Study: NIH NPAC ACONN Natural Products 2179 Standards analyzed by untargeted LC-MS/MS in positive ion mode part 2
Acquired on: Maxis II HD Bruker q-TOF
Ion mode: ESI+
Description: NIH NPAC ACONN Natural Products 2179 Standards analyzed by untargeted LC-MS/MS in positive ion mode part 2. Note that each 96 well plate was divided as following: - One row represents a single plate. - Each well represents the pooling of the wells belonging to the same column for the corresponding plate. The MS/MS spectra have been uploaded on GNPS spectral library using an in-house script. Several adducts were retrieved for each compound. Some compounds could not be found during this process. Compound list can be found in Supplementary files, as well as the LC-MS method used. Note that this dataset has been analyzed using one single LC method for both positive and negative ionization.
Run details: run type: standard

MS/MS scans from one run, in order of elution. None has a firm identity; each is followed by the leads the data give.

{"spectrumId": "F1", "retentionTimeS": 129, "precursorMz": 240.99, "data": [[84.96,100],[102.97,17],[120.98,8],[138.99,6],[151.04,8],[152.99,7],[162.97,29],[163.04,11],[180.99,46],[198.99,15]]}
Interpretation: Reads as inorganic or metal-containing ion.

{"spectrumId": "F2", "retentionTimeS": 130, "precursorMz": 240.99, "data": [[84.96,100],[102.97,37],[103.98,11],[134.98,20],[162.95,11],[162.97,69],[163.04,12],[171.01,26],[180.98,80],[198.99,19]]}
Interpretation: Reads as inorganic or metal-containing ion.

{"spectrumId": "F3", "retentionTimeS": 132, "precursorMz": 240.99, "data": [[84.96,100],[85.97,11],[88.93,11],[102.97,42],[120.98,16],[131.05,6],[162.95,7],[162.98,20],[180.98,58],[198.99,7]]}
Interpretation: Reads as inorganic or metal-containing ion. This scan alone may not settle the call.

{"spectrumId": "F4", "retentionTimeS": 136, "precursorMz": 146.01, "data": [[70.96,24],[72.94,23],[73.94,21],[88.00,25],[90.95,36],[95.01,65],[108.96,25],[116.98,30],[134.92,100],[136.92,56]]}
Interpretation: Reads as inorganic or metal-containing ion. This scan alone may not settle the call.

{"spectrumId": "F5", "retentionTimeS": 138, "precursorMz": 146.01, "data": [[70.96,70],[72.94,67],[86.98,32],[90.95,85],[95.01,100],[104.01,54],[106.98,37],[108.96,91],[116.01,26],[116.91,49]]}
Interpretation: Reads as inorganic or metal-containing ion. This scan alone may not settle the call.

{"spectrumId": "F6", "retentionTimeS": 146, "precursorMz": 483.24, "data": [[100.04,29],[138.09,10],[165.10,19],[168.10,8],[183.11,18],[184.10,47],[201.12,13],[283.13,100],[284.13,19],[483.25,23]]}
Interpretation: Ion formula probably C22H35N4O8+.

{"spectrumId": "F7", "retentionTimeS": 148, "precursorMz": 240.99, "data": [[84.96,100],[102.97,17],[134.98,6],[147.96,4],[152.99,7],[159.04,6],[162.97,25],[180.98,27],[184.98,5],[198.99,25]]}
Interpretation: Reads as inorganic or metal-containing ion.

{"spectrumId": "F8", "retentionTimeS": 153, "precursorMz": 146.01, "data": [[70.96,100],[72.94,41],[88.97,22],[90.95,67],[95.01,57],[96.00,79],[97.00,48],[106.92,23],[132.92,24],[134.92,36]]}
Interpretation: Reads as inorganic or metal-containing ion. This scan alone may not settle the call.

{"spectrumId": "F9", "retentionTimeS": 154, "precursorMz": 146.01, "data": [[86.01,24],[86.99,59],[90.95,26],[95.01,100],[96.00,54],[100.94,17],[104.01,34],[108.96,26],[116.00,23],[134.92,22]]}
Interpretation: Reads as inorganic or metal-containing ion. This scan alone may not settle the call.

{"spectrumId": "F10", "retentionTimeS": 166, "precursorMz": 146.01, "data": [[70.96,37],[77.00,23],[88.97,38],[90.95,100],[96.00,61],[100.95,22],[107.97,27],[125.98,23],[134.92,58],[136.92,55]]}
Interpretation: Reads as inorganic or metal-containing ion. This scan alone may not settle the call.

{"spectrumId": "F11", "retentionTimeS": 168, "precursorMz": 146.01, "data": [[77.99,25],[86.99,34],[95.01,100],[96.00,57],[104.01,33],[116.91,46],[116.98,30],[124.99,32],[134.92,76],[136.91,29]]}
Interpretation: Reads as inorganic or metal-containing ion. This scan alone may not settle the call.

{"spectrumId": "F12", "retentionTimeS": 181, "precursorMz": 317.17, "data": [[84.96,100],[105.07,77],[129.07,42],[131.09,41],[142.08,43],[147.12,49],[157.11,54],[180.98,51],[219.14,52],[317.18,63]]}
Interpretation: Ion formula probably C19H25O4+.

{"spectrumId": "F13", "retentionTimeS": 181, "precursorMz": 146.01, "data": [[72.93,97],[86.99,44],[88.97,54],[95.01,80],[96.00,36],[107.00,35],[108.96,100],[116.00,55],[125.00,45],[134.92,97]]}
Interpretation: Reads as inorganic or metal-containing ion. This scan alone may not settle the call.

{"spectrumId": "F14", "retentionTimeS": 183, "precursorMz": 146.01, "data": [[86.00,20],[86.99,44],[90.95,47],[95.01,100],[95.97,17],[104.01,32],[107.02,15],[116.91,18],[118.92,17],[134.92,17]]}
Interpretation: Reads as inorganic or metal-containing ion. This scan alone may not settle the call.

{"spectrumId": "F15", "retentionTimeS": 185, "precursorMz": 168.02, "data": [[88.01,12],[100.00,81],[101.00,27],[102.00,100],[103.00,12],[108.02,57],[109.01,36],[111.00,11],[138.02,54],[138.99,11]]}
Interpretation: Probably not a sample metabolite as such: magnesium adduct ion, MgC5H8N2OS+.

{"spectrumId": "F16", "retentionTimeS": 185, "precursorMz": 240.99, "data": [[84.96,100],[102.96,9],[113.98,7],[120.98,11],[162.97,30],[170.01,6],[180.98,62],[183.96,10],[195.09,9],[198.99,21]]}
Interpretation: Reads as inorganic or metal-containing ion.

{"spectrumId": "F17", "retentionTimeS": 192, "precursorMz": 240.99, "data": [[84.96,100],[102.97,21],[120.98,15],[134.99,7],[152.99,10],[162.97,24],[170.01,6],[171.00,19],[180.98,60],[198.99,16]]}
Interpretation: Reads as inorganic or metal-containing ion.

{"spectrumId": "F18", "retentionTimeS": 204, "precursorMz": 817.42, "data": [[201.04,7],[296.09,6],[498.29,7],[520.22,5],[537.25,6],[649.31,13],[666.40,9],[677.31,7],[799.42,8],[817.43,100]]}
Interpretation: Ion formula probably C42H66KO13+. Another ion of the same compound would help confirm this.

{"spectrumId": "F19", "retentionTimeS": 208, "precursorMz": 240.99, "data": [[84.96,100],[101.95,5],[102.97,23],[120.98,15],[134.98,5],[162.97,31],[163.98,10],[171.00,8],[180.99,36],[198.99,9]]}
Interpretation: Reads as inorganic or metal-containing ion.

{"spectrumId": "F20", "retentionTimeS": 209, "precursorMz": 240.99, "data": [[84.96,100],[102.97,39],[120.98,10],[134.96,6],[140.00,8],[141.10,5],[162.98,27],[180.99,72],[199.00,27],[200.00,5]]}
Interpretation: Reads as inorganic or metal-containing ion.

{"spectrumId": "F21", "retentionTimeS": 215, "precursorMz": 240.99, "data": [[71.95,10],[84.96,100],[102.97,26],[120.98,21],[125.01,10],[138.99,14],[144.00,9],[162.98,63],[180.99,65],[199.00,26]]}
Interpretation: Reads as inorganic or metal-containing ion.

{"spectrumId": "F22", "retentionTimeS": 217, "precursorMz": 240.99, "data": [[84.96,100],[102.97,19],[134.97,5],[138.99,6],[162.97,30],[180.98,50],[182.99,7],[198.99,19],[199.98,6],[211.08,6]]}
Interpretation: Reads as inorganic or metal-containing ion.

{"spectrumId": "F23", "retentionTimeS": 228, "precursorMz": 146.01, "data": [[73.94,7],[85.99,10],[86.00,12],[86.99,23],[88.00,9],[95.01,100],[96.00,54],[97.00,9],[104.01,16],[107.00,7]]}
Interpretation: Reads as inorganic or metal-containing ion. This scan alone may not settle the call.

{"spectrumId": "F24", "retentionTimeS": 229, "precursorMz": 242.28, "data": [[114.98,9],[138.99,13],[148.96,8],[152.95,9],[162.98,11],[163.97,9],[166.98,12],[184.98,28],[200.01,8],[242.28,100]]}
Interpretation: Ion formula probably C16H36N+. This scan alone may not settle the call.

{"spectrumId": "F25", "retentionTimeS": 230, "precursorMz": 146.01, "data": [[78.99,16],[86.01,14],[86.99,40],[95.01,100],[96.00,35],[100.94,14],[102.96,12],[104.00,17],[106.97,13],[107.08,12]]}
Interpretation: Reads as inorganic or metal-containing ion. This scan alone may not settle the call.

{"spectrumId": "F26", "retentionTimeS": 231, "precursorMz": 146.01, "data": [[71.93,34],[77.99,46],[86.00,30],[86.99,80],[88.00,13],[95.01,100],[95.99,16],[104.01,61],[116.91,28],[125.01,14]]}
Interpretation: Reads as inorganic or metal-containing ion. This scan alone may not settle the call.

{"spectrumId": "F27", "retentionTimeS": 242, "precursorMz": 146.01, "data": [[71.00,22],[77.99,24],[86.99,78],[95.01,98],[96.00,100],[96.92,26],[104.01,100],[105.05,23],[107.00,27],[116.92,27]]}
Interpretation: Reads as inorganic or metal-containing ion. This scan alone may not settle the call.

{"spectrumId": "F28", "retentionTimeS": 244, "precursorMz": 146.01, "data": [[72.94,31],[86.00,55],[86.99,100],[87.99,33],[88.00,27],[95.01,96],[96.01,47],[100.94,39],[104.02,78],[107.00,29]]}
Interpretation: Reads as inorganic or metal-containing ion. This scan alone may not settle the call.

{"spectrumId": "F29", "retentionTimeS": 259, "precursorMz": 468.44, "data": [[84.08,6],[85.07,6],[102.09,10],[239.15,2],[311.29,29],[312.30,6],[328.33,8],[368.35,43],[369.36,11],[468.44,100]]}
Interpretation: [M+H]+ of C29H57NO3; a weak lead is CCCCCCCCCCCCCCCCCC(=O)OCCN1C(C)(C)CC(O)CC1(C)C or something close to it. Likely class: Fatty Acyls.
Candidates for C29H57NO3 [M+H]+, with the chance of each: 0.59 CCCCCCCCCCCCCCCCCC(=O)OCCN1C(C)(C)CC(O)CC1(C)C; 0.41 other

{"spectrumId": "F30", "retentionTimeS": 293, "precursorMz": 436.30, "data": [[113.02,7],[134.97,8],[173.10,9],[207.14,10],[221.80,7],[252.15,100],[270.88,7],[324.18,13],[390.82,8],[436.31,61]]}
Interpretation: Likely formula C23H43NO5 ([M+Na]+, ion C23H43NNaO5+). Another ion of the same compound would help confirm this.
